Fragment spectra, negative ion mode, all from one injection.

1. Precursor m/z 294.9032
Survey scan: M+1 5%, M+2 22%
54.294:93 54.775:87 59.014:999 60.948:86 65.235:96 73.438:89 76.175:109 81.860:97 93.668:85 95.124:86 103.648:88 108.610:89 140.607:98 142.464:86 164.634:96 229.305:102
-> Likely salt cluster ion: C4H6O8ClK2-. A better scan would help confirm this. RT = 15.0 min Collision energy 35.

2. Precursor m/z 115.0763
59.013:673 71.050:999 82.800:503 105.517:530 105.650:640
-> The ion is C6H11O2-. The spectrum may be mixed. RT = 15.0 min Collision energy 35.

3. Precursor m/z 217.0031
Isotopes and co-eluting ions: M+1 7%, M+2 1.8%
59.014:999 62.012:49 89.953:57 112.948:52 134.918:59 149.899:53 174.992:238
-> Ranked ion formulas (unconfirmed): C4H11O6P2- (score 0.25, explains 56%); C5H5N4O4S- (score 0.10, explains 65%). Mass differences fit C2H2O to 174.992. RT = 15.1 min Collision energy 35.

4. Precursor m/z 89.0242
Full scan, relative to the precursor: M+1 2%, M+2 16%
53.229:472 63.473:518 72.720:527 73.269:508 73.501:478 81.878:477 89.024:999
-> The ion is C3H5O3-. Possibly formed in the source. Much of the strong signal is not assigned to this ion. RT = 15.1 min Collision energy 35.

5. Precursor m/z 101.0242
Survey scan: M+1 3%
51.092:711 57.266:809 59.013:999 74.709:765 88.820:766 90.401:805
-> The ion is C4H5O3-. A better scan would help confirm this. Much of the strong signal is not assigned to this ion. RT = 15.1 min Collision energy 35.

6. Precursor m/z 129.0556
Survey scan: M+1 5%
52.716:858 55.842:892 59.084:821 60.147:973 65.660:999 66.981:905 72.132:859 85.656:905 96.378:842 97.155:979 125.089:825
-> The ion is C6H9O3-. A better scan would help confirm this. Much of the strong signal is not assigned to this ion. RT = 15.1 min Collision energy 35.

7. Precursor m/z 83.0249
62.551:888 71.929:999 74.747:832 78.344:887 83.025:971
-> Tentative composition C3H3N2O-. A better scan would help confirm this. Much of the strong signal is not assigned to this ion. RT = 15.1 min Collision energy 35.

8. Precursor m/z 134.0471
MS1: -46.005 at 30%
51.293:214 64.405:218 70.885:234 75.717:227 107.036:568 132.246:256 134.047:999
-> The ion is C5H4N5-. A better scan would help confirm this. RT = 15.1 min Collision energy 35.

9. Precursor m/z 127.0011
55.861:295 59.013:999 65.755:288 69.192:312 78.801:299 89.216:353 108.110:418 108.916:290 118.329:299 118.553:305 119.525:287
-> The ion is C3H4NaO4-. This ion alone may not settle the call. Much of the strong signal is not assigned to this ion. RT = 15.1 min Collision energy 35.

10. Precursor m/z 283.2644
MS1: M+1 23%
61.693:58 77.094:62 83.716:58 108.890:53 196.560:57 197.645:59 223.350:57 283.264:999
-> The ion is C18H35O2-. A better scan would help confirm this. RT = 15.1 min Collision energy 35.

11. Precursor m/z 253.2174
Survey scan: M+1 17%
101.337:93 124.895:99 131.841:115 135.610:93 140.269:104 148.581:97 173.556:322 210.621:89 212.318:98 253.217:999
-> Tentative composition C16H29O2-. A better scan would help confirm this. RT = 15.1 min Collision energy 35.

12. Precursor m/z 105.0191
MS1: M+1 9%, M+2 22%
59.014:999[C2H3O2- loss of CH2O2]
-> The ion is C3H5O4-. A better scan would help confirm this. RT = 15.1 min Collision energy 35.

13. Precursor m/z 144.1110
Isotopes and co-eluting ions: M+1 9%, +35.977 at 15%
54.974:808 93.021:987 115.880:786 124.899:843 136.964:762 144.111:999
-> Tentative composition C8H15O2-. What was isolated is the M+1 isotope of that ion. RT = 15.1 min Collision energy 35.

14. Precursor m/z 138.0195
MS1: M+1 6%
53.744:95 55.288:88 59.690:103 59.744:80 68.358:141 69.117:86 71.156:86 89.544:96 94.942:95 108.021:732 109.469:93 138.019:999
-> The ion is C6H4NO3-. A better scan would help confirm this. RT = 15.1 min Collision energy 35.

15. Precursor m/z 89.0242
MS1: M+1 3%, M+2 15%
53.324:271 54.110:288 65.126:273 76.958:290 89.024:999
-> The ion is C3H5O3-. Possibly formed in the source. Much of the strong signal is not assigned to this ion. RT = 15.1 min Collision energy 35.

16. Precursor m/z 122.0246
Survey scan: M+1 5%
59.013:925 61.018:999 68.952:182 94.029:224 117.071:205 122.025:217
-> The ion is C6H4NO2-. A better scan would help confirm this. RT = 15.2 min Collision energy 35.

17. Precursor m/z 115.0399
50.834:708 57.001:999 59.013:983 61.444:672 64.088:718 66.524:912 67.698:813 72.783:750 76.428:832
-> Likely formula C5H8O3 ([M-H]-, ion C5H7O3-). Much of the strong signal is not assigned to this ion. The spectrum may be mixed. RT = 15.2 min Collision energy 35.

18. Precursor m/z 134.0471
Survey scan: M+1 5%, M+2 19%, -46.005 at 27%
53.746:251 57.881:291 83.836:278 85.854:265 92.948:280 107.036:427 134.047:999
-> The ion is C5H4N5-. A better scan would help confirm this. RT = 15.2 min Collision energy 35.

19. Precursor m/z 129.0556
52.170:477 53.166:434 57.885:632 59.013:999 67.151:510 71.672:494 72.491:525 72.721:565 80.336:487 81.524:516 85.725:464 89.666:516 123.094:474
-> The ion is C6H9O3-. A better scan would help confirm this. Much of the strong signal is not assigned to this ion. RT = 15.2 min Collision energy 35.

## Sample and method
Organism or sample type: Vibrio cholerae
Instrument: Thermo Fusion Orbitrap
Material: bacterial cells
Method: hilic neg
Strain: N16961 background
Dataset: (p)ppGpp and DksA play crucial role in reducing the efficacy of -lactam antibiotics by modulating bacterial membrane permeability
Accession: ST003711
